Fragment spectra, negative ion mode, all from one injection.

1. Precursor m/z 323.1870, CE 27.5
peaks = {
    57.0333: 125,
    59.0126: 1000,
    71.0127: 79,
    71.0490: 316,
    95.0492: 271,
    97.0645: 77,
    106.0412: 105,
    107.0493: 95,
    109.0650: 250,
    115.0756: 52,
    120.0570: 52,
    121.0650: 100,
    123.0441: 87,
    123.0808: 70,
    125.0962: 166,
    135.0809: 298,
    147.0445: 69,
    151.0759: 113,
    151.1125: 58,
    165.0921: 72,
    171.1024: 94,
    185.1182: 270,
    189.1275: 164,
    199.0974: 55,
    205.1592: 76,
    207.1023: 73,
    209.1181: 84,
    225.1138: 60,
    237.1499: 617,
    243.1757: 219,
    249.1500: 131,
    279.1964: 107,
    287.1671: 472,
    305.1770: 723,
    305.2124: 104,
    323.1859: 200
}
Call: Neutral losses: H2O to 305.1770, 2 H2O to 287.1671. Low-mass fragments fit 171.1024 C9H15O3-, 151.1125 C10H15O-, 120.0570 C6H6N3-, 106.0412 C5H4N3-. No formula scored well. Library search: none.

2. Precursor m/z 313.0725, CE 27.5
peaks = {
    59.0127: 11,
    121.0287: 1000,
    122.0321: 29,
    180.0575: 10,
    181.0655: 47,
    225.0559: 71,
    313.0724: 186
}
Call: No formula scored well. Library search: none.

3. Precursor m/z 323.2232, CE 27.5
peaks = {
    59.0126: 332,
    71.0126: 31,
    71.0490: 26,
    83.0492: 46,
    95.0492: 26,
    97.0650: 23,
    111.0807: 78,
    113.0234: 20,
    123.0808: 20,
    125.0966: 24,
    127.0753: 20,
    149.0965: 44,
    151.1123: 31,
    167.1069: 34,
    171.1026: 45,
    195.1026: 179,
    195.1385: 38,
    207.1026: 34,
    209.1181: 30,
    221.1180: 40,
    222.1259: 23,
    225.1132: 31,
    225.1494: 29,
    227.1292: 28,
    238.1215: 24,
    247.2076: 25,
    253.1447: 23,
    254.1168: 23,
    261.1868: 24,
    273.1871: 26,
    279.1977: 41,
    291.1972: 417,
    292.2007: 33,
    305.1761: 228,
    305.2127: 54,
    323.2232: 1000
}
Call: Ion formula probably C19H31O4-. Estimated probability 0.79.
Peak formulas, by exact mass: 323.2232: C19H31O4- precursor; 305.2127: C19H29O3- (loss of H2O); 291.1972: C18H27O3- (loss of CH4O); 279.1977: C17H27O3- (loss of C2H4O); 273.1871: C18H25O2- (loss of CH6O2); 261.1868: C17H25O2- (loss of C2H6O2); 253.1447: C14H21O4- (loss of C5H10); 247.2076: C17H27O- (loss of C2H4O3); 227.1292: C12H19O4- (loss of C7H12); 225.1494: C13H21O3- (loss of C6H10O); 225.1132: C12H17O4- (loss of C7H14); 221.1180: C13H17O3-; 209.1181: C12H17O3-; 207.1026: C12H15O3-; 195.1385: C12H19O2-; 195.1026: C11H15O3-; 171.1026: C9H15O3-; 167.1069: C10H15O2-; 151.1123: C10H15O-; 149.0965: C10H13O-; 125.0966: C8H13O-; 123.0808: C8H11O-; 111.0807: C7H11O-; 97.0650: C6H9O-

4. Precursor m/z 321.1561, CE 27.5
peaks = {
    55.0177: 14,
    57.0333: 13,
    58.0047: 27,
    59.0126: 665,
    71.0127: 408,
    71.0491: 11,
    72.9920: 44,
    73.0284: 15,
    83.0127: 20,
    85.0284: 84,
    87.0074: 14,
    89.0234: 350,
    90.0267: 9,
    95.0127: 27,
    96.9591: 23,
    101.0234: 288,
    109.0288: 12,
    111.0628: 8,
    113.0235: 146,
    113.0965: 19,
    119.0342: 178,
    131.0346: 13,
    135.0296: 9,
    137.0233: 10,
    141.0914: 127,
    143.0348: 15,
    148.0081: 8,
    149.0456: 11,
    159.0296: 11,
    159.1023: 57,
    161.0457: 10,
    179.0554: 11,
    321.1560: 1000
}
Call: Low-mass fragments fit 159.1023 C8H15O3-. Formula candidates: C15H21N4O4- 0.41. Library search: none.

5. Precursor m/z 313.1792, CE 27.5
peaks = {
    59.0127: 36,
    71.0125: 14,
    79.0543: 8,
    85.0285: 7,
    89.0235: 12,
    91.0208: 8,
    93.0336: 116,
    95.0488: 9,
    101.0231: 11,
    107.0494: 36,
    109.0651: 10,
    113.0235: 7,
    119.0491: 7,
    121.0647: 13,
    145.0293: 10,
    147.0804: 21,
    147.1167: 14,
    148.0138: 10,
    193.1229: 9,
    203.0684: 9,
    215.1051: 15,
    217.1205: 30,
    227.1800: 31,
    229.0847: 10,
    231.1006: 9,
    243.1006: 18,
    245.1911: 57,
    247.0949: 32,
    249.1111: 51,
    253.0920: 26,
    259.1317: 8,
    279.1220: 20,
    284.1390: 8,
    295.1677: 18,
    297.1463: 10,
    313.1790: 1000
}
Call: Neutral losses: C3H2O3 to 227.1800. No formula scored well. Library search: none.

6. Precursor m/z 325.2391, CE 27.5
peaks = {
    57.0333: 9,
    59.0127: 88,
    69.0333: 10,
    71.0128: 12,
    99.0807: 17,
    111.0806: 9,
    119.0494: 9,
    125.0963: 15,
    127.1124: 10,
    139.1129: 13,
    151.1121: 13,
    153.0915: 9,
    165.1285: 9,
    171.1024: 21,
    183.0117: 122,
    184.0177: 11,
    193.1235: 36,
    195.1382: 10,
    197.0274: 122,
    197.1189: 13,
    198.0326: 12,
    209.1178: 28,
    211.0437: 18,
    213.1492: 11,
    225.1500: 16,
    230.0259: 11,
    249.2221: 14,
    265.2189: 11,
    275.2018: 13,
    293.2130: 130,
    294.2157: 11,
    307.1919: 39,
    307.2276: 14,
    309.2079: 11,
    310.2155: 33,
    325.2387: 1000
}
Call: Likely formula C19H34O4 ([M-H]-, ion C19H33O4-).

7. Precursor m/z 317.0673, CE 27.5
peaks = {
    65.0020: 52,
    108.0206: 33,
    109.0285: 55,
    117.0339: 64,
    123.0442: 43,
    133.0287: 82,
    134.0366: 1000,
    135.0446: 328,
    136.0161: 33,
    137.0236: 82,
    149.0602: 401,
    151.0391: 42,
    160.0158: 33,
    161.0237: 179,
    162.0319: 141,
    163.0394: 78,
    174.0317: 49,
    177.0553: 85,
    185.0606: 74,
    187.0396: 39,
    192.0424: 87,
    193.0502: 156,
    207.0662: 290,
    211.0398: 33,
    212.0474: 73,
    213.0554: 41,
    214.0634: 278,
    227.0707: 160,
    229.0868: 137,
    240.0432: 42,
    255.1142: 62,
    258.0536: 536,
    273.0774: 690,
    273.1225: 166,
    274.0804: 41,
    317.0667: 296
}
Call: Ion formula probably C16H13O7-. Estimated probability 0.50.
Peak formulas, by exact mass: 317.0667: C16H13O7- precursor; 273.0774: C15H13O5- (loss of CO2); 258.0536: C14H10O5-•; 229.0868: C14H13O3- (loss of C2O4); 227.0707: C14H11O3- (loss of C2H2O4); 214.0634: C13H10O3-•; 213.0554: C13H9O3-; 193.0502: C10H9O4-; 185.0606: C12H9O2-; 177.0553: C10H9O3-; 163.0394: C9H7O3-; 162.0319: C9H6O3-•; 161.0237: C9H5O3-; 149.0602: C9H9O2-; 137.0236: C7H5O3-; 135.0446: C8H7O2-; 134.0366: C8H6O2-•; 133.0287: C8H5O2-; 117.0339: C8H5O-

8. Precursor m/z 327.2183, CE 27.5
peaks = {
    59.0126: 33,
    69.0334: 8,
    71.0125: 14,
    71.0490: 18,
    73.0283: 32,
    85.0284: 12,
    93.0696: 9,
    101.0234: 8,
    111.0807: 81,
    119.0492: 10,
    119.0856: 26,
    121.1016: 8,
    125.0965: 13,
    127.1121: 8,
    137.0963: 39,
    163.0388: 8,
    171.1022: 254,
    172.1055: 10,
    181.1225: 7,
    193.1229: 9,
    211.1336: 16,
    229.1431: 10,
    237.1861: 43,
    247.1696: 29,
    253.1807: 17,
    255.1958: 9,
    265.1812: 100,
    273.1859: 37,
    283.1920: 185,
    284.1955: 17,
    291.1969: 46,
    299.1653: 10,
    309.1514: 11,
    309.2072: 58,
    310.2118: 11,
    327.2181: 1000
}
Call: [M-H]- of C18H32O5; a weak lead is 13-F1t-PhytoP, CCCCCC(O)C=CC1C(O)CC(O)C1CCCCC(=O)O or something close to it. Likely class: Fatty Acyls. Estimated probability 0.52.
Peak formulas, by exact mass: 327.2181: C18H31O5- precursor; 309.2072: C18H29O4- (loss of H2O); 291.1969: C18H27O3- (loss of 2 H2O); 283.1920: C16H27O4- (loss of C2H4O); 273.1859: C18H25O2- (loss of 3 H2O); 265.1812: C16H25O3- (loss of C2H6O2); 253.1807: C15H25O3- (loss of C3H6O2); 247.1696: C16H23O2- (loss of C2H8O3); 237.1861: C15H25O2- (loss of C3H6O3); 211.1336: C12H19O3-; 171.1022: C9H15O3-; 137.0963: C9H13O-; 125.0965: C8H13O-; 111.0807: C7H11O-

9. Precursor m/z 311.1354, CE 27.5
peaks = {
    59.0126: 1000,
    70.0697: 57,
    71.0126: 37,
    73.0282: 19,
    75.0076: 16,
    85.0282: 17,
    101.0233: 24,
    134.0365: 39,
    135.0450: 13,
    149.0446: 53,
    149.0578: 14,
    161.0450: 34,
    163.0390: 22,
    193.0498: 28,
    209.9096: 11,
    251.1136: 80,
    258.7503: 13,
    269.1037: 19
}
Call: Formula candidates: C13H19N4O5- 0.11. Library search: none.

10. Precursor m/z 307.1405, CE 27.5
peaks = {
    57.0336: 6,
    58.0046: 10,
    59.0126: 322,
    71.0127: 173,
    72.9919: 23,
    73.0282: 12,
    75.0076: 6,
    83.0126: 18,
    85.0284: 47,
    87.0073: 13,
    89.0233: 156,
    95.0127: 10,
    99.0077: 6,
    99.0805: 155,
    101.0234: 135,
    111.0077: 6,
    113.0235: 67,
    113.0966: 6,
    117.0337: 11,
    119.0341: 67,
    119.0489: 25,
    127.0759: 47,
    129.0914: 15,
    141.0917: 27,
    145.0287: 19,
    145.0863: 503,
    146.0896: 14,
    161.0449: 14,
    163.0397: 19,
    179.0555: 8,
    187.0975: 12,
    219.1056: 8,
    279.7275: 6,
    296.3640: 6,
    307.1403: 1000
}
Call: Formula candidates: C14H19N4O4- 0.51. Top candidate: [M-H]- of C14H20N4O4. Under C14H19N4O4-: main product ions: 145.0863 C7H13O3-, 141.0917 C8H13O2-, 127.0759 C7H11O2-, 119.0341 C4H7O4-. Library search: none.

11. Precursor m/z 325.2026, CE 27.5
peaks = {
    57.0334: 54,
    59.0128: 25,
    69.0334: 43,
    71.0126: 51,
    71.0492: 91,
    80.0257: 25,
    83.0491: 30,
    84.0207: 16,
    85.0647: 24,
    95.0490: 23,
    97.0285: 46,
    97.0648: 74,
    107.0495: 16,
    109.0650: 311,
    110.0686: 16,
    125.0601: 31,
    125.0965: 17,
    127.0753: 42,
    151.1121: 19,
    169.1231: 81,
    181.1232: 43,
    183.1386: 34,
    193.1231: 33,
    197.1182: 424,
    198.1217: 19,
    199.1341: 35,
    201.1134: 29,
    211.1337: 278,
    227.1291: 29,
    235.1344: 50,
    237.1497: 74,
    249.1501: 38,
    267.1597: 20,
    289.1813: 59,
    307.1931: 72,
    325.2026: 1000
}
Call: A weak lead: FA 18:3;O3, C18H30O5, [M-H]-. Estimated probability 0.67.
Peak formulas, by exact mass: 325.2026: C18H29O5- precursor; 289.1813: C18H25O3- (loss of 2 H2O); 267.1597: C15H23O4- (loss of C3H6O); 249.1501: C15H21O3- (loss of C3H8O2); 237.1497: C14H21O3- (loss of C4H8O2); 235.1344: C14H19O3- (loss of C4H10O2); 227.1291: C12H19O4- (loss of C6H10O); 211.1337: C12H19O3-; 201.1134: C10H17O4-; 199.1341: C11H19O3-; 197.1182: C11H17O3-; 193.1231: C12H17O2-; 183.1386: C11H19O2-; 181.1232: C11H17O2-; 169.1231: C10H17O2-; 151.1121: C10H15O-; 125.0965: C8H13O-; 125.0601: C7H9O2-; 109.0650: C7H9O-

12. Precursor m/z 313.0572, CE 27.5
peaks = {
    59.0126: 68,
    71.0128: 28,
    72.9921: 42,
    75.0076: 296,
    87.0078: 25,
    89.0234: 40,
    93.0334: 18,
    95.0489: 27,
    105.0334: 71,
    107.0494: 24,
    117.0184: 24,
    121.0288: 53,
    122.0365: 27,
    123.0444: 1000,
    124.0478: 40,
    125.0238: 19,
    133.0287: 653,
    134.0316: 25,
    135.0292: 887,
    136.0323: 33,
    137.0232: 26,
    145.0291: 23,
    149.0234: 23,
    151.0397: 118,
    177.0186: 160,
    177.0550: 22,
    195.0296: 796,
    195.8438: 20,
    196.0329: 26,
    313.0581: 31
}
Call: Likely formula C13H14O9 ([M-H]-, ion C13H13O9-). Estimated probability 0.89.
Peak formulas, by exact mass: 313.0581: C13H13O9- precursor; 195.0296: C9H7O5-; 177.0186: C9H5O4-; 151.0397: C8H7O3-; 135.0292: C4H7O5-; 133.0287: C8H5O2-; 123.0444: C7H7O2-; 121.0288: C7H5O2-

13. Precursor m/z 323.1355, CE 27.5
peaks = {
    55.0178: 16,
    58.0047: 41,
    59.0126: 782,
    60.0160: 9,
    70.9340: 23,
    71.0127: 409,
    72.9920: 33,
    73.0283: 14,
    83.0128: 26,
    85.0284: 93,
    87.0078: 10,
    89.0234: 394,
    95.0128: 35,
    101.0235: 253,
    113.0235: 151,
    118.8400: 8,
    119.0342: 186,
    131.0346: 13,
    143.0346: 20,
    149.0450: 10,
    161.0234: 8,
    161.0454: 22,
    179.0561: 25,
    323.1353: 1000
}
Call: Formula candidates: C14H19N4O5- 0.52. Top candidate: [M-H]- of C14H20N4O5. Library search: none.

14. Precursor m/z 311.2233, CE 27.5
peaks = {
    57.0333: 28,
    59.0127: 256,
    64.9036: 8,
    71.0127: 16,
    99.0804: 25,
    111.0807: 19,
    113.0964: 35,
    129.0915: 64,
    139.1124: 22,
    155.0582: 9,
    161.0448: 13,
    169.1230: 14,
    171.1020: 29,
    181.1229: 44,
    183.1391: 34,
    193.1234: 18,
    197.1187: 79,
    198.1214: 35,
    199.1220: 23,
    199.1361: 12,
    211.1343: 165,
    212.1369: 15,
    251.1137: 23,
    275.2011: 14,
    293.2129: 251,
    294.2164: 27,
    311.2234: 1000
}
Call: The ion is C18H31O4-. Estimated probability 1.00.
Peak formulas, by exact mass: 311.2234: C18H31O4- precursor; 293.2129: C18H29O3- (loss of H2O); 275.2011: C18H27O2- (loss of 2 H2O); 211.1343: C12H19O3-; 197.1187: C11H17O3-; 193.1234: C12H17O2-; 183.1391: C11H19O2-; 181.1229: C11H17O2-; 171.1020: C9H15O3-; 169.1230: C10H17O2-; 139.1124: C9H15O-; 129.0915: C7H13O2-; 113.0964: C7H13O-; 111.0807: C7H11O-

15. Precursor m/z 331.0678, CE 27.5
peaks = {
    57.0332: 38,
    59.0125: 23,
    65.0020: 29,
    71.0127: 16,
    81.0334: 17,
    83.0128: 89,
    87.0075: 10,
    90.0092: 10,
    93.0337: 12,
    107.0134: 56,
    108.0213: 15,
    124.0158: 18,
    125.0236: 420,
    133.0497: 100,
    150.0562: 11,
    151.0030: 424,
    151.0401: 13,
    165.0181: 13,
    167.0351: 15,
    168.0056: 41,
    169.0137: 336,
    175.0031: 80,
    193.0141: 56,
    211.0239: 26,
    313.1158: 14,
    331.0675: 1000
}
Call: [M-H]- of C13H16O10; a weak lead is O=C(O)c1c(O)cc(OC2OC(CO)C(O)C(O)C2O)cc1O or something close to it. Estimated probability 0.52.
Ranked candidates for C13H16O10 [M-H]-: O=C(O)c1c(O)cc(OC2OC(CO)C(O)C(O)C2O)cc1O, p=18%; O=C(O)c1c(O)cc(O)cc1OC1OC(CO)C(O)C(O)C1O, p=5%; other, p=77%
Peak formulas, by exact mass: 331.0675: C13H15O10- precursor; 193.0141: C9H5O5-; 169.0137: C7H5O5-; 125.0236: C6H5O3-

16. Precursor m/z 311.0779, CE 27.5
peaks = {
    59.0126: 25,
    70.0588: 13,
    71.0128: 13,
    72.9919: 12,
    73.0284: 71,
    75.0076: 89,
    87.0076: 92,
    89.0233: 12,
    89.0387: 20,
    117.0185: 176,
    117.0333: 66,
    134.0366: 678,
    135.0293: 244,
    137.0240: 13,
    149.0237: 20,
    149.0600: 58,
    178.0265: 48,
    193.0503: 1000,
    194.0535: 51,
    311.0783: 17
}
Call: Formula candidates: C15H11N4O4- 0.18. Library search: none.
